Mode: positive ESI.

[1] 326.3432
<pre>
pk 85.026 4
pk 85.103 3
pk 127.039 2
pk 145.052 2
pk 256.264 54 <C16H34NO+ (C5H10 lost)>
pk 257.270 8
pk 326.343 100 <C21H44NO+ precursor>
</pre>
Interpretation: Likely amylamine-C16:0, CCCCCCCCCCCCCCCC(=O)NCCCCC or a close isomer (C21H43NO, [M+H]+). tR 570 s.
Candidates for C21H43NO [M+H]+, with the chance of each: amylamine-C16:0, CCCCCCCCCCCCCCCC(=O)NCCCCC: 16%; other: 84%

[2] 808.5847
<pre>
pk 146.982 100 <C2H5NaO4P+>
pk 164.994 4
pk 184.075 17
pk 265.266 5
pk 365.107 36
pk 447.022 4
pk 467.256 7 <C23H41NaO6P+>
pk 603.535 27
pk 604.537 10
pk 623.503 5
pk 625.522 56 <C41H69O4+>
pk 626.520 32
pk 627.527 7
pk 629.563 4
pk 749.512 62 <C41H75NaO8P+ (C3H9N lost)>
pk 750.513 31
pk 751.518 9
pk 808.586 99 <C44H84NNaO8P+ precursor>
</pre>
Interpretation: The ion is C44H84NNaO8P+. Likely class: Glycerophospholipids. tR 593 s.

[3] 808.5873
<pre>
pk 146.982 74 <C2H5NaO4P+>
pk 184.074 8
pk 365.105 30
pk 603.539 26
pk 604.541 17
pk 625.520 67
pk 626.519 21
pk 627.531 6
pk 749.512 62 <C41H75NaO8P+ (C3H9N lost)>
pk 750.512 28
pk 751.516 8
pk 806.560 6
pk 808.586 100 <C44H84NNaO8P+ precursor>
</pre>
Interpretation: The ion is C44H84NNaO8P+. Likely class: Glycerophospholipids. tR 598 s.

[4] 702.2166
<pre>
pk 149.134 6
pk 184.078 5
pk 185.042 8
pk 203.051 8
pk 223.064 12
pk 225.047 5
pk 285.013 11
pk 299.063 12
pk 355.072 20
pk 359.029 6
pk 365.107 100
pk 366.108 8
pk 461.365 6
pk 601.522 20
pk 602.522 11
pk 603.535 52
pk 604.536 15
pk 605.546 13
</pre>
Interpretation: Likely siloxane background ion. This scan alone may not settle the call. tR 604 s.

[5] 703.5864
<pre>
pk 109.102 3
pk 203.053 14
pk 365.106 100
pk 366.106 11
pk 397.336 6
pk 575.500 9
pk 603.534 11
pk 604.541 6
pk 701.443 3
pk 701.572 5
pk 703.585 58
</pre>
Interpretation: Ion formula probably C42H80NaO6+. This scan alone may not settle the call. Some main peaks are unassigned, so the spectrum may be mixed. tR 650 s.

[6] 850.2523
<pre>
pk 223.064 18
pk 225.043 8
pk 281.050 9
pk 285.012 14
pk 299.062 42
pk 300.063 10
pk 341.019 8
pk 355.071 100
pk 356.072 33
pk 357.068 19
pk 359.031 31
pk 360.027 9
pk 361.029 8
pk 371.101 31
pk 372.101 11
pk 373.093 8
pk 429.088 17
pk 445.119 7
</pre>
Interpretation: Likely siloxane background ion. tR 658 s.

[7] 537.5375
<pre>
pk 281.297 12
pk 282.280 100 <C18H36NO+>
pk 283.283 20
pk 284.288 2
pk 299.307 26 <C18H39N2O+>
pk 300.313 5
pk 537.540 3 <C34H69N2O2+ precursor>
</pre>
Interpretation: Tentatively N-[2-(hexadecanoylamino)ethyl]hexadecanamide, CCCCCCCCCCCCCCCC(=O)NCCNC(=O)CCCCCCCCCCCCCCC or a related isomer (C34H68N2O2, [M+H]+). Likely class: Fatty Acyls. tR 718 s.
Candidates for C34H68N2O2 [M+H]+, with the chance of each: N-[2-(hexadecanoylamino)ethyl]hexadecanamide, CCCCCCCCCCCCCCCC(=O)NCCNC(=O)CCCCCCCCCCCCCCC: 68%; other: 32%

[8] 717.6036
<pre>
pk 155.140 6
pk 439.381 6 <C27H51O4+>
pk 489.393 8 <C31H53O4+>
pk 517.427 9 <C33H57O4+>
pk 717.601 100 <C45H81O6+ precursor>
</pre>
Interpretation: Ion C45H81O6+, likely [M+H]+ of C45H80O6; structure open. Likely class: Glycerolipids. tR 747 s.

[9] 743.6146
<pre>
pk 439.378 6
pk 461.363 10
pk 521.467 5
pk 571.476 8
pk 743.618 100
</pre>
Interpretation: Ion formula probably C45H84NaO6+. tR 759 s.

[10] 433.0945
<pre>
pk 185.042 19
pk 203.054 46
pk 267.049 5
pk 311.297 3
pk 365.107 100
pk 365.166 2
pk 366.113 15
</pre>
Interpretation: Formula candidates: C19H22NaO8S+ 0.13. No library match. tR 786 s.

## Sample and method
Source given for the study: food metagenome
Instrument: maXis
Preparation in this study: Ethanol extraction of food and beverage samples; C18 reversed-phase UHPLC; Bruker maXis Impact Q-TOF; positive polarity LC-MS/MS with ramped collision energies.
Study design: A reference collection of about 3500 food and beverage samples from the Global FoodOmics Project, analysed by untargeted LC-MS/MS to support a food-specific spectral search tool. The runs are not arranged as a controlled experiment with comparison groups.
Material: food and beverage
Method: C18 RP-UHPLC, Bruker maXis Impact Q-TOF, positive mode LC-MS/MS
Extract: ethanol
Data set: Global Foodomics dataset 3500
